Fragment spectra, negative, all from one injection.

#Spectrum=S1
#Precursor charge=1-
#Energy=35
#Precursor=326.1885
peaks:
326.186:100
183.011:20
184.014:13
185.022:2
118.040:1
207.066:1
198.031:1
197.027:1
C18H29O3S-; most likely C18H30O3S as [M-H]-. No structure assigned. The selected precursor is its M+1 isotope peak. Retention 571 s.

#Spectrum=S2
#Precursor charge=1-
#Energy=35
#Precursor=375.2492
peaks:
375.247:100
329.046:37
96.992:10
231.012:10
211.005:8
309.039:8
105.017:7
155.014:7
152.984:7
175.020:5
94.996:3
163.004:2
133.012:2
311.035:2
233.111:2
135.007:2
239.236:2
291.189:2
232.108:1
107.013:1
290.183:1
Best ion formula, uncertain: C21H32N3O3-. The selected precursor is its M+1 isotope peak. The spectrum may be mixed. Retention 576 s.

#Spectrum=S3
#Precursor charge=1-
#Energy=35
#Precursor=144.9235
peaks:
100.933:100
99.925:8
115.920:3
Likely inorganic or metal-containing ion. Retention 575 s.

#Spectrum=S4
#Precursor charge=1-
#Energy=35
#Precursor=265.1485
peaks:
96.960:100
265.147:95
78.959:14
Likely Dodecyl sulfate, CCCCCCCCCCCCOS(=O)(=O)O or a close isomer (C12H26O4S, [M-H]-). Likely class: Organic sulfuric acids and derivatives. Retention 571 s.
Structure candidates for C12H26O4S [M-H]-, most likely first: Dodecyl sulfate, CCCCCCCCCCCCOS(=O)(=O)O (90%); other (10%)
Fragment ions: m/z 96.960 HO4S-; m/z 265.147 C12H25O4S- precursor

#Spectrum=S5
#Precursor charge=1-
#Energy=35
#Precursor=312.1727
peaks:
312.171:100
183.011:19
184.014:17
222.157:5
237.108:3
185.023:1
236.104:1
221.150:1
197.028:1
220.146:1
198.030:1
Ion formula C17H27O3S-; adduct and structure open. The selected precursor is its M+1 isotope peak. Retention 572 s.

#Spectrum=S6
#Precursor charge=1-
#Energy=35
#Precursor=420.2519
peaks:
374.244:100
Ion formula C22H34N3O5-; adduct and structure open. A better scan would help confirm this. Retention 574 s.
Fragment ions: m/z 374.244 C21H32N3O3- (CH2O2 lost)

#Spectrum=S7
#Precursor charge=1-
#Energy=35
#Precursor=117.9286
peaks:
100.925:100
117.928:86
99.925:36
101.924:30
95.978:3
Likely inorganic or metal-containing ion. A better scan would help confirm this. Retention 570 s.

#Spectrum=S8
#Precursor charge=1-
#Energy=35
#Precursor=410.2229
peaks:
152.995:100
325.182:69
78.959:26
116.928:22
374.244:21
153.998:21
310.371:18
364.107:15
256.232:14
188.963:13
Best ion formula, uncertain: C21H33ClN3O3-. Another ion of the same compound would help confirm this. Retention 576 s.

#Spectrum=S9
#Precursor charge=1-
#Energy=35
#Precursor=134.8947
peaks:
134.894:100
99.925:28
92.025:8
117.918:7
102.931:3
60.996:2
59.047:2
Likely inorganic or metal-containing ion. Retention 570 s.

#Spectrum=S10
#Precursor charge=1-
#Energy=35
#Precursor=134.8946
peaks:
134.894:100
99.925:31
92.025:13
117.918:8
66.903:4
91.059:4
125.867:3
Likely inorganic or metal-containing ion. Retention 575 s.

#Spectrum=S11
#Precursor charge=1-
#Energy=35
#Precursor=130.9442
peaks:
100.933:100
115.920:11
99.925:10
Likely inorganic or metal-containing ion. Retention 577 s.

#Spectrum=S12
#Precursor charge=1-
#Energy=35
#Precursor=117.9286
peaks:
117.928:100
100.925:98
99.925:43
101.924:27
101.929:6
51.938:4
Likely inorganic or metal-containing ion. A better scan would help confirm this. Retention 575 s.

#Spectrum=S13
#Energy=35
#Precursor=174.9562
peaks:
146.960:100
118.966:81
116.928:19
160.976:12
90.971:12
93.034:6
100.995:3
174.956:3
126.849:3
Reads as calcium adduct ion (CaC3H3O6-). Retention 573 s.

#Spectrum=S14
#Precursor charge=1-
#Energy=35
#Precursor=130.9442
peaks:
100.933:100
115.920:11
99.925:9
Likely inorganic or metal-containing ion. Retention 572 s.

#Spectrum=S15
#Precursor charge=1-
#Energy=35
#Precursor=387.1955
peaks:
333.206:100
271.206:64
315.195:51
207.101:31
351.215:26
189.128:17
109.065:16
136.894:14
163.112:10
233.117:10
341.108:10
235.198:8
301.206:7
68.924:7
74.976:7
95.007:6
Likely Prostaglandin E2, CCCCCC(O)C=CC1C(O)CC(=O)C1CC=CCCCC(=O)O or a close isomer (C20H32O5, [M+Cl]-). Retention 570 s.
Structure candidates for C20H32O5 [M+Cl]-, most likely first: Prostaglandin E2, CCCCCC(O)C=CC1C(O)CC(=O)C1CC=CCCCC(=O)O (44%); Prostaglandin H2, CCCCCC(O)C=CC1C2CC(OO2)C1CC=CCCCC(=O)O (5%); other (51%)
Fragment ions: m/z 109.065 C7H9O-; m/z 163.112 C11H15O-; m/z 189.128 C13H17O-; m/z 207.101 C12H15O3-; m/z 271.206 C19H27O-; m/z 315.195 C20H27O3- (H5ClO2 lost); m/z 333.206 C20H29O4- (H3ClO lost); m/z 351.215 C20H31O5- (HCl lost)

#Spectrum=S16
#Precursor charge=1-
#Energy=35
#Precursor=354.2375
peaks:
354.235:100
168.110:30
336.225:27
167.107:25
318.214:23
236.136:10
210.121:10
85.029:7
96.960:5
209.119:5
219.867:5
Ion formula C20H33O5-; adduct and structure open. The selected precursor is its M+1 isotope peak. Retention 573 s.

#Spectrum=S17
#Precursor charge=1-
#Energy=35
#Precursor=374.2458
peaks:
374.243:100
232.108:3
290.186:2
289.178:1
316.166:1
[M-H]- of C21H33N3O3; best candidate, uncertain: CC(C)(C)C(=O)Nc1cc(NC(=O)C(C)(C)C)cc(NC(=O)C(C)(C)C)c1. Retention 575 s.
Structure candidates for C21H33N3O3 [M-H]-, most likely first: CC(C)(C)C(=O)Nc1cc(NC(=O)C(C)(C)C)cc(NC(=O)C(C)(C)C)c1 (65%); CC(C)(C)C(=O)Nc1ccc(NC(=O)C(C)(C)C)c(NC(=O)C(C)(C)C)c1 (3%); other (32%)
Fragment ions: m/z 232.108 C12H14N3O2-; m/z 290.186 C16H24N3O2- (C5H8O lost); m/z 316.166 C17H22N3O3- (C4H10 lost); m/z 374.243 C21H32N3O3- precursor

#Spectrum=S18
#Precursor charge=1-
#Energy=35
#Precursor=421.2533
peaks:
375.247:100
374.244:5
Ion formula C22H34N3O5-; adduct and structure open. The selected precursor is its M+1 isotope peak. Retention 574 s.

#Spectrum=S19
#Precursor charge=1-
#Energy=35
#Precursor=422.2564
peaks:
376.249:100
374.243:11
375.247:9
Best ion formula, uncertain: C22H34N3O5-. The selected precursor is its M+2 isotope peak. Retention 574 s.

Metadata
Source: Homo sapiens
Acquired on: Thermo Fusion Tribrid Orbitrap
Sample metadata: material: colon biopsy; treatment: after FMT-AID; clinical group: ulcerative colitis; sample source: Biopsy; factor: Post-FMT; chromatography: Reversed phase; ACQUITY UPLC CSH C18 (100 x 1 mm, 1.7 um)
Project: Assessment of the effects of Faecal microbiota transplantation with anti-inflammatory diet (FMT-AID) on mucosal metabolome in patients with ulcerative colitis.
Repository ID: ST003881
